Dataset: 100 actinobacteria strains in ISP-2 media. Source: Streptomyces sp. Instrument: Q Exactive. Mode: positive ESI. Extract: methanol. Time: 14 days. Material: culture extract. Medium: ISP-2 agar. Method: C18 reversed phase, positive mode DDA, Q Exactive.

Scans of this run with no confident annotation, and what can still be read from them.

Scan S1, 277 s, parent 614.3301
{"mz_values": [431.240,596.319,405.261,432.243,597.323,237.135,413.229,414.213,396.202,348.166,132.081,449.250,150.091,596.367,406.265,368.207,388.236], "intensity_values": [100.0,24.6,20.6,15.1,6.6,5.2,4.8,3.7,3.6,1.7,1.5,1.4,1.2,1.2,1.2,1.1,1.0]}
Tentative composition C30H44N7O7+. (p = 0.53).
Peak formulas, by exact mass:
  431.240 = C21H31N6O4+
  596.319 = C30H42N7O6+

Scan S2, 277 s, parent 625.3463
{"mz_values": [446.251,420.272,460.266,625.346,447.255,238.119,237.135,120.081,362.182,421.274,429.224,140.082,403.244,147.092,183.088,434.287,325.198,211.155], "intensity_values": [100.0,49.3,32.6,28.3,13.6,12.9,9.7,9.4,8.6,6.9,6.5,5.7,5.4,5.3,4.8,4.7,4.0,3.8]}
Low-mass fragments fit 147.092 C9H11N2+, 140.082 C6H10N3O+, 120.081 C8H10N+.

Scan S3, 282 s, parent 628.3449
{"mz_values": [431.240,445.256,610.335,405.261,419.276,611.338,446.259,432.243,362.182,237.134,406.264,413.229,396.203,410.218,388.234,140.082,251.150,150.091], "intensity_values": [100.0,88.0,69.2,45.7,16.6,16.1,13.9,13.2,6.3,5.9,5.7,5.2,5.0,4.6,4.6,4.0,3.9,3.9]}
Tentative composition C31H46N7O7+. Class: Carboxylic acids and derivatives. A better scan would help confirm this. (p = 0.82).
Peak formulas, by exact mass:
  140.082 = C6H10N3O+
  362.182 = C17H24N5O4+
  431.240 = C21H31N6O4+
  445.256 = C22H33N6O4+
  610.335 = C31H44N7O6+

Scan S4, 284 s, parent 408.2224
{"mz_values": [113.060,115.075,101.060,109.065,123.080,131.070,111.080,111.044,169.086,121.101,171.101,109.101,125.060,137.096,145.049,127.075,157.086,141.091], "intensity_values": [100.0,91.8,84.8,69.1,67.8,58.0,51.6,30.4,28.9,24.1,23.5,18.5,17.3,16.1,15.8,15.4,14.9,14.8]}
C18H34NO9+; most likely C18H30O9 as [M+NH4]+. No structure assigned. (p = 0.76).
Peak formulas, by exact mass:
  101.060 = C5H9O2+
  109.065 = C7H9O+
  109.101 = C8H13+
  111.044 = C6H7O2+
  111.080 = C7H11O+
  113.060 = C6H9O2+
  115.075 = C6H11O2+
  121.101 = C9H13+
  123.080 = C8H11O+
  125.060 = C7H9O2+
  127.075 = C7H11O2+
  131.070 = C6H11O3+
  137.096 = C9H13O+
  141.091 = C8H13O2+
  145.049 = C6H9O4+
  157.086 = C8H13O3+
  169.086 = C9H13O3+
  171.101 = C9H15O3+

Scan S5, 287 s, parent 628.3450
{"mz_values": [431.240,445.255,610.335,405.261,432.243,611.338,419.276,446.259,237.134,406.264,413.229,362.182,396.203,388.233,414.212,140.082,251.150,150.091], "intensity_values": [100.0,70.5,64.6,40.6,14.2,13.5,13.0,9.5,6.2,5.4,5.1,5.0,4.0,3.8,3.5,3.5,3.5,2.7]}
Tentative composition C31H46N7O7+. A better scan would help confirm this. (p = 0.81).
Peak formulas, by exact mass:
  362.182 = C17H24N5O4+
  431.240 = C21H31N6O4+
  445.255 = C22H33N6O4+
  610.335 = C31H44N7O6+

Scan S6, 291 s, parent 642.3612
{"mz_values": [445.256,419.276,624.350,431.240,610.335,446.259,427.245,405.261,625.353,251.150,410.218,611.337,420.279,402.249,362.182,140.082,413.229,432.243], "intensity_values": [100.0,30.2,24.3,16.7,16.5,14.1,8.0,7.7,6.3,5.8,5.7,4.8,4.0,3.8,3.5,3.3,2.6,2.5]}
C32H48N7O7+; most likely C32H47N7O7 as [M+H]+. No structure assigned. (p = 0.79).
Peak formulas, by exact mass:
  431.240 = C21H31N6O4+
  445.256 = C22H33N6O4+
  610.335 = C31H44N7O6+
  624.350 = C32H46N7O6+

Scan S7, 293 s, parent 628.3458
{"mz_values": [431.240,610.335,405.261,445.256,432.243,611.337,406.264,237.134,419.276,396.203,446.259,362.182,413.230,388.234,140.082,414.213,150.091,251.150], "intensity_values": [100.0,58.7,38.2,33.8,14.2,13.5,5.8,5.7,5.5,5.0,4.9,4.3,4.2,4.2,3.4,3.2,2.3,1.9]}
Tentative composition C31H46N7O7+. A better scan would help confirm this. (p = 0.80).
Peak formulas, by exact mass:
  362.182 = C17H24N5O4+
  431.240 = C21H31N6O4+
  445.256 = C22H33N6O4+
  610.335 = C31H44N7O6+

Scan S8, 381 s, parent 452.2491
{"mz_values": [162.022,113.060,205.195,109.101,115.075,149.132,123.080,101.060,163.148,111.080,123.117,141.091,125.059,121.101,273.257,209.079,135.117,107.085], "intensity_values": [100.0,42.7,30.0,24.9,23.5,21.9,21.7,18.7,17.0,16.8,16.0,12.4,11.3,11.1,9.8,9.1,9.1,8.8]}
Tentative composition C20H38NO10+. Another ion of the same compound would help confirm this. (p = 0.60).
Peak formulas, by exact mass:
  101.060 = C5H9O2+
  107.085 = C8H11+
  109.101 = C8H13+
  111.080 = C7H11O+
  113.060 = C6H9O2+
  115.075 = C6H11O2+
  121.101 = C9H13+
  123.080 = C8H11O+
  123.117 = C9H15+
  125.059 = C7H9O2+
  135.117 = C10H15+
  141.091 = C8H13O2+
  149.132 = C11H17+
  163.148 = C12H19+
  205.195 = C15H25+

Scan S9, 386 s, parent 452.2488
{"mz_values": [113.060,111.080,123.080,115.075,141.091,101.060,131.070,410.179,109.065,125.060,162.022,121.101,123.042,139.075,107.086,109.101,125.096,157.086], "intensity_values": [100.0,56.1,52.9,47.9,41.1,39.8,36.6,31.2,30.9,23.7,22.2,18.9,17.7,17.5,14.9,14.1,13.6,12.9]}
Tentative composition C20H38NO10+. (p = 0.55).
Peak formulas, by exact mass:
  101.060 = C5H9O2+
  107.086 = C8H11+
  109.065 = C7H9O+
  109.101 = C8H13+
  111.080 = C7H11O+
  113.060 = C6H9O2+
  115.075 = C6H11O2+
  121.101 = C9H13+
  123.080 = C8H11O+
  125.060 = C7H9O2+
  125.096 = C8H13O+
  131.070 = C6H11O3+
  139.075 = C8H11O2+
  141.091 = C8H13O2+
  157.086 = C8H13O3+

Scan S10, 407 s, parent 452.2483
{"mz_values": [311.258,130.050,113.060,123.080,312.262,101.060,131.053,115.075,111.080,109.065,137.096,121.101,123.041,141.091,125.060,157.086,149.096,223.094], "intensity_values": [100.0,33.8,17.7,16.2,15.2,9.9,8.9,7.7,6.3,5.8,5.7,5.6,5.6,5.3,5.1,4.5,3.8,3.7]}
Low-mass fragments fit 130.050 C5H8NO3+, 121.101 C9H13+.

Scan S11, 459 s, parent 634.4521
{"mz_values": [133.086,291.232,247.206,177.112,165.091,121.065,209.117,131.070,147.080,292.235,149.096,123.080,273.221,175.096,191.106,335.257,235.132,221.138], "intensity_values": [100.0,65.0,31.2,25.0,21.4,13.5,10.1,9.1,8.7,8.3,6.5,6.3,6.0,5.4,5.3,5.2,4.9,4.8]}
[M+NH4]+ of C33H60O10; best candidate, uncertain: Nonoxynol-9, CCCCCCCCCc1ccc(OCCOCCOCCOCCOCCOCCOCCOCCOCCO)cc1. Class: Phenol ethers. (p = 0.52).
Possible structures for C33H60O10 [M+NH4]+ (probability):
  0.52 Nonoxynol-9, CCCCCCCCCc1ccc(OCCOCCOCCOCCOCCOCCOCCOCCOCCO)cc1
  0.07 CCC(C)CCC(CC)c1ccc(OCCOCCOCCOCCOCCOCCOCCOCCOCCO)cc1
  0.06 CCC(C)CC(C)(CC)c1ccc(OCCOCCOCCOCCOCCOCCOCCOCCOCCO)cc1
  0.05 CCCCCCC(C)(C)c1ccc(OCCOCCOCCOCCOCCOCCOCCOCCOCCO)cc1
  0.30 not listed
Peak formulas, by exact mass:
  121.065 = C8H9O+
  123.080 = C8H11O+
  131.070 = C6H11O3+
  133.086 = C6H13O3+
  147.080 = C10H11O+
  149.096 = C10H13O+
  165.091 = C10H13O2+
  175.096 = C8H15O4+
  177.112 = C8H17O4+
  191.106 = C12H15O2+
  209.117 = C12H17O3+
  221.138 = C10H21O5+
  235.132 = C14H19O3+
  247.206 = C17H27O+
  273.221 = C19H29O+
  291.232 = C19H31O2+
  335.257 = C21H35O3+

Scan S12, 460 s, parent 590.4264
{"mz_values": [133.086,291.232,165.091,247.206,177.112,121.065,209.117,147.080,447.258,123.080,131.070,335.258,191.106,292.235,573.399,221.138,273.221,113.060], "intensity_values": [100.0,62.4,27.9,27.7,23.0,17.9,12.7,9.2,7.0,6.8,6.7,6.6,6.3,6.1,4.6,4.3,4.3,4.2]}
Tentatively CCCCCCCCCc1ccc(OCCOCCOCCOCCOCCOCCOCCOCCO)cc1 or a related isomer (C31H56O9, [M+NH4]+). (p = 0.52).
Possible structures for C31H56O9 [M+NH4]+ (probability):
  0.32 CCCCCCCCCc1ccc(OCCOCCOCCOCCOCCOCCOCCOCCO)cc1
  0.06 CCCCCCC(C)(C)c1ccc(OCCOCCOCCOCCOCCOCCOCCOCCO)cc1
  0.04 CCC(C)CCC(CC)c1ccc(OCCOCCOCCOCCOCCOCCOCCOCCO)cc1
  0.04 CCCCC(CCCC)c1ccc(OCCOCCOCCOCCOCCOCCOCCOCCO)cc1
  0.03 CCCCCC(C)(CC)c1ccc(OCCOCCOCCOCCOCCOCCOCCOCCO)cc1
  0.51 not listed
Peak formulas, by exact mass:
  113.060 = C6H9O2+
  121.065 = C8H9O+
  123.080 = C8H11O+
  131.070 = C6H11O3+
  147.080 = C10H11O+
  165.091 = C10H13O2+
  191.106 = C12H15O2+
  209.117 = C12H17O3+
  247.206 = C17H27O+
  273.221 = C19H29O+
  291.232 = C19H31O2+
  447.258 = C22H39O9+
  573.399 = C31H57O9+

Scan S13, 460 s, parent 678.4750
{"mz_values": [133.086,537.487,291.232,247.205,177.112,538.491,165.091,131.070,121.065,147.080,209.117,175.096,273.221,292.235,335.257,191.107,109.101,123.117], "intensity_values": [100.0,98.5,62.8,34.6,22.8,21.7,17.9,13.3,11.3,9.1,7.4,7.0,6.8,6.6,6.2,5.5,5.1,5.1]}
Tentatively CCCCCCCCCc1ccc(OCCOCCOCCOCCOCCOCCOCCOCCOCCOCCO)cc1 or a related isomer (C35H64O11, [M+NH4]+). Class: Phenol ethers. (p = 0.52).
Possible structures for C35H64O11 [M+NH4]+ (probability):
  0.20 CCCCCCCCCc1ccc(OCCOCCOCCOCCOCCOCCOCCOCCOCCOCCO)cc1
  0.03 CCCCCC(C)(CC)c1ccc(OCCOCCOCCOCCOCCOCCOCCOCCOCCOCCO)cc1
  0.77 not listed
Peak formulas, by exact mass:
  109.101 = C8H13+
  121.065 = C8H9O+
  123.117 = C9H15+
  131.070 = C6H11O3+
  133.086 = C6H13O3+
  147.080 = C10H11O+
  165.091 = C10H13O2+
  175.096 = C8H15O4+
  177.112 = C8H17O4+
  191.107 = C12H15O2+
  209.117 = C12H17O3+
  247.205 = C17H27O+
  273.221 = C19H29O+
  291.232 = C19H31O2+
  335.257 = C21H35O3+
  537.487 = C34H65O4+

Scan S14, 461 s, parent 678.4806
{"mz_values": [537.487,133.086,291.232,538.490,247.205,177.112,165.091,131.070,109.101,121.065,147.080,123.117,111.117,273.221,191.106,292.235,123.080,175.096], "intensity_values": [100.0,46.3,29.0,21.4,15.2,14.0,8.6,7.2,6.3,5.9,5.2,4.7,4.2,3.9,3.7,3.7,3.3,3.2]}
Tentatively CCCCCCCCCc1ccc(OCCOCCOCCOCCOCCOCCOCCOCCOCCOCCO)cc1 or a related isomer (C35H64O11, [M+NH4]+). (p = 0.52).
Possible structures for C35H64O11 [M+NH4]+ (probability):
  0.20 CCCCCCCCCc1ccc(OCCOCCOCCOCCOCCOCCOCCOCCOCCOCCO)cc1
  0.03 CCCCCC(C)(CC)c1ccc(OCCOCCOCCOCCOCCOCCOCCOCCOCCOCCO)cc1
  0.77 not listed
Peak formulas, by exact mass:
  109.101 = C8H13+
  111.117 = C8H15+
  121.065 = C8H9O+
  123.117 = C9H15+
  131.070 = C6H11O3+
  133.086 = C6H13O3+
  147.080 = C10H11O+
  165.091 = C10H13O2+
  177.112 = C8H17O4+
  247.205 = C17H27O+
  291.232 = C19H31O2+
  537.487 = C34H65O4+

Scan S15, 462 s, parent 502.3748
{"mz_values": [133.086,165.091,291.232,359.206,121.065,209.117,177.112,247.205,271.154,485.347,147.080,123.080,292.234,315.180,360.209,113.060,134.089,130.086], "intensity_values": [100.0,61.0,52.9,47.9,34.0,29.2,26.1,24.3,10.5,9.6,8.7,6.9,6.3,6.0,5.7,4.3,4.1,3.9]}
Tentatively CCCCCCCCCc1ccc(OCCOCCOCCOCCOCCOCCO)cc1 or a related isomer (C27H48O7, [M+NH4]+). (p = 0.51).
Possible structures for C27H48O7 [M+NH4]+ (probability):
  0.37 CCCCCCCCCc1ccc(OCCOCCOCCOCCOCCOCCO)cc1
  0.29 CCCCCCC(C)(C)c1ccc(OCCOCCOCCOCCOCCOCCO)cc1
  0.04 CCC(C)CCC(CC)c1ccc(OCCOCCOCCOCCOCCOCCO)cc1
  0.30 not listed
Peak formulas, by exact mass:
  113.060 = C6H9O2+
  121.065 = C8H9O+
  123.080 = C8H11O+
  147.080 = C10H11O+
  165.091 = C10H13O2+
  209.117 = C12H17O3+
  247.205 = C17H27O+
  271.154 = C14H23O5+
  315.180 = C16H27O6+
  359.206 = C18H31O7+
  485.347 = C27H49O7+
